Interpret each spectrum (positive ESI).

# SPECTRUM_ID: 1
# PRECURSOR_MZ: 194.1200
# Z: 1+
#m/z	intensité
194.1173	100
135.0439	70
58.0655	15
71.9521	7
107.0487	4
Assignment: Ion C11H16NO2+, likely [M+H]+ of C11H15NO2; structure open. Eluted at 0.6 min.
Candidates for C11H15NO2 [M+H]+, with the chance of each: Butyl 4-aminobenzoate, CCCCOC(=O)c1ccc(N)cc1, p=0.20; pentyl pyridine-4-carboxylate, CCCCCOC(=O)c1ccncc1, p=0.04; not listed, p=0.76
Peaks: 58.0655 C3H8N+ (loss of C8H8O2); 107.0487 C7H7O+ (loss of C4H9NO); 135.0439 C8H7O2+ (loss of C3H9N); 194.1173 C11H16NO2+ precursor

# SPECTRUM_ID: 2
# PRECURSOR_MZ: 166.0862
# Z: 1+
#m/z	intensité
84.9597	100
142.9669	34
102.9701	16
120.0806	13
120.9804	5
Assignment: Composition C9H12NO2+; not identified further. Some main peaks are unassigned, so the spectrum may be mixed. Eluted at 0.5 min.

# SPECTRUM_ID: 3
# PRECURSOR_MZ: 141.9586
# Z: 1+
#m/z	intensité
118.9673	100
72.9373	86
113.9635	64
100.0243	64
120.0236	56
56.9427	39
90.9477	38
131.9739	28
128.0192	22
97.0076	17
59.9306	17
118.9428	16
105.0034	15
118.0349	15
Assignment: Likely inorganic or metal-containing ion. Eluted at 0.3 min.

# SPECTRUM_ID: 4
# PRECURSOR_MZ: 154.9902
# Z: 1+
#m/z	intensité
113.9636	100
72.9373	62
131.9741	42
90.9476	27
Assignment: Likely inorganic or metal-containing ion. Eluted at 0.6 min.

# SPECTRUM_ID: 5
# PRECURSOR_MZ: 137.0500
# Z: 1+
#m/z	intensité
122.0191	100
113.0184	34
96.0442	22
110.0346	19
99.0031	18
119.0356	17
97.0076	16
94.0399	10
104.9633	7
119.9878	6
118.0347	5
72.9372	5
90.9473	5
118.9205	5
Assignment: Not annotated. Eluted at 0.3 min.

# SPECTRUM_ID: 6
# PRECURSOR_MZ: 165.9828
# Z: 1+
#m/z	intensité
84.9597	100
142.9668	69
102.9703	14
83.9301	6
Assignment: Likely inorganic or metal-containing ion. Eluted at 0.6 min.

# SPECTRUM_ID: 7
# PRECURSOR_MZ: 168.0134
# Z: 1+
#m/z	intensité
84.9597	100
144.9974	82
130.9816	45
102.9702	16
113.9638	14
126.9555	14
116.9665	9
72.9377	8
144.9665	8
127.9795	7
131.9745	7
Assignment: Likely inorganic or metal-containing ion. Eluted at 0.3 min.

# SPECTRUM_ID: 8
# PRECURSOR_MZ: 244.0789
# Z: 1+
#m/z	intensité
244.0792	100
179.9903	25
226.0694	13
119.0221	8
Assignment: Tentative composition C8H15NNaO6+. Eluted at 0.3 min.

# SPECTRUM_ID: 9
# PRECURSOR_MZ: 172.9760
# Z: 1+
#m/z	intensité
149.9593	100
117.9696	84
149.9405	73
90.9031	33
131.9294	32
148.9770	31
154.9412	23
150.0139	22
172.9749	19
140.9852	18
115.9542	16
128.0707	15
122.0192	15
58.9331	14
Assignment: Likely inorganic or metal-containing ion. Eluted at 0.3 min.

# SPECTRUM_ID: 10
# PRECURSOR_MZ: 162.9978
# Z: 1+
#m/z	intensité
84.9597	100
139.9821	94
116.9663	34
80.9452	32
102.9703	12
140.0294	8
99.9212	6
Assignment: Likely inorganic or metal-containing ion. Eluted at 0.7 min.

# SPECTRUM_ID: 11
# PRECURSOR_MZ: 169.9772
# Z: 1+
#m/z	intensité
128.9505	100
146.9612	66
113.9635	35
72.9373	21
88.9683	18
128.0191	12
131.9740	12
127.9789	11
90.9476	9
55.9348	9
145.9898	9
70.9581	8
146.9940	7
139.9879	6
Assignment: Likely inorganic or metal-containing ion. Eluted at 0.3 min.

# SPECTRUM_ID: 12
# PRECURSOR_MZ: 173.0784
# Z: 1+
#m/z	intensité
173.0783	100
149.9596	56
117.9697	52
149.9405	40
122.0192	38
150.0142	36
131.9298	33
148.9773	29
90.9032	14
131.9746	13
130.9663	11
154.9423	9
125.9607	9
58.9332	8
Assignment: Tentative composition C6H14NaO4+. The call may need more than this one scan. Some main peaks are unassigned, so the spectrum may be mixed. Eluted at 0.4 min.

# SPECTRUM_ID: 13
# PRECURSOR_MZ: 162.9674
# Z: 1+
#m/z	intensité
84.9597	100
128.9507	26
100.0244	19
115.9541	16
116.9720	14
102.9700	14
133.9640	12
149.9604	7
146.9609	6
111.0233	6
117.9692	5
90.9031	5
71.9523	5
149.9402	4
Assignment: Likely inorganic or metal-containing ion. Eluted at 0.3 min.

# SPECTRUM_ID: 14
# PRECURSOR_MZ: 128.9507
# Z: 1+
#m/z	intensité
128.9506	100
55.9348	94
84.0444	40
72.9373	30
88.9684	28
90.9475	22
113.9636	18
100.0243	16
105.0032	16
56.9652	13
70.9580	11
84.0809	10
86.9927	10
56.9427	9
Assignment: Likely inorganic or metal-containing ion. Eluted at 0.3 min.

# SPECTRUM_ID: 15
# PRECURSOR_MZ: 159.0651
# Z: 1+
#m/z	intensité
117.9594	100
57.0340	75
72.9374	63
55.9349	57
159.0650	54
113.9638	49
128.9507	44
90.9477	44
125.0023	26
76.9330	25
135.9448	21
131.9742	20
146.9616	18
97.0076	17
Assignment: Tentative composition C7H11O4+. This scan alone may not settle the call. Some main peaks are unassigned, so the spectrum may be mixed. Eluted at 0.6 min.

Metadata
Sample origin: Mus musculus
MS platform: Q Exactive
Time: post stress
Strain: C57BL/6N
Latitude and longitude as deposited: 42.06 N, 87.67 W
Treatment: BBS (control)
Sleep: sleep deprivation
Extract: methanol-water (1:1)
Method: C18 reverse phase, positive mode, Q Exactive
Material: stool
Dataset: ONR Primary - Stool
Repository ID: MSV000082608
